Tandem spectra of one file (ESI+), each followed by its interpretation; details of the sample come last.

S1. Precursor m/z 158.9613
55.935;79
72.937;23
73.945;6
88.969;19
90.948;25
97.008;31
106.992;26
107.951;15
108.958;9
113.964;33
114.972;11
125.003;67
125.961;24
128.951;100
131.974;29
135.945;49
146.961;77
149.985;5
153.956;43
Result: Likely inorganic or metal-containing ion. (p = 0.80). Eluted at 2.8 min.

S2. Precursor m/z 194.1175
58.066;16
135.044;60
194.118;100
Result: Mass differences fit C3H9N to 135.044. Tentatively (4-carboxyphenyl)methyl-trimethylazanium, C[N+](C)(C)Cc1ccc(C(=O)O)cc1 (C11H16NO2, [M]+). (p = 0.58). Eluted at 2.8 min.
Possible structures for C11H16NO2 [M]+ (probability): (4-carboxyphenyl)methyl-trimethylazanium, C[N+](C)(C)Cc1ccc(C(=O)O)cc1 58% | (3-carboxyphenyl)methyl-trimethylazanium, C[N+](C)(C)Cc1cccc(C(=O)O)c1 6% | something else 36%

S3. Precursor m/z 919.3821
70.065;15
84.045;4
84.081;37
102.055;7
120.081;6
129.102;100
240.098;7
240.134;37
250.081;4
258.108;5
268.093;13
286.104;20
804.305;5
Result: Tentative composition C37H60N8O17P+. (p = 0.61). Eluted at 2.8 min.

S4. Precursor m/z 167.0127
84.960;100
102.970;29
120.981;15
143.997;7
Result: Likely inorganic or metal-containing ion. (p = 0.80). Eluted at 2.8 min.

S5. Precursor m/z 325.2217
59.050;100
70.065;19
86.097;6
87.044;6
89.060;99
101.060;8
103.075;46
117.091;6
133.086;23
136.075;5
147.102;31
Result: Low-mass fragments fit 147.102 C7H15O3+, 133.086 C6H13O3+, 103.075 C5H11O2+, 89.060 C4H9O2+, 59.050 C3H7O+. Commonly read as 133.086 (polyethylene glycol unit), 89.060 (polyethylene glycol unit), though other structures fit. No formula scored well. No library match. Eluted at 2.9 min.

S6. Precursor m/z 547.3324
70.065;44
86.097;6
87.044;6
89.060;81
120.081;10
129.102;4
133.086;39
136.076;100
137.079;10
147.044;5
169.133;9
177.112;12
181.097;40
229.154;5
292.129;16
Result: Low-mass fragments fit 136.076 C8H10NO+, 120.081 C8H10N+, 89.060 C4H9O2+, 86.097 C5H12N+, 70.065 C4H8N+. Commonly read as 136.076 (tyrosine immonium), 89.060 (polyethylene glycol unit), 70.065 (proline immonium), though other structures fit. No formula scored well. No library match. Eluted at 3.0 min.

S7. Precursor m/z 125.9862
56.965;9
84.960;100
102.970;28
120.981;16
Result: Probably not a sample metabolite as such: calcium adduct ion, CaC3H4NO2+. (p = 0.65). Eluted at 3.0 min.

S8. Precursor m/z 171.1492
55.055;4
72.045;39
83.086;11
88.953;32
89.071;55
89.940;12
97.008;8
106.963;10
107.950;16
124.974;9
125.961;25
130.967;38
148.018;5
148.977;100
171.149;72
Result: Tentative composition C9H19N2O+. Some main peaks are unassigned, so the spectrum may be mixed. Eluted at 3.0 min.

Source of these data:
Source: Homo sapiens
MS platform: Q Exactive
Preparation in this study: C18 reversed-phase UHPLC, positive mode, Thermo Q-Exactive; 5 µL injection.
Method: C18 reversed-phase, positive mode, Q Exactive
Time: waking
Title: SEED - - part 1 Jan 2018
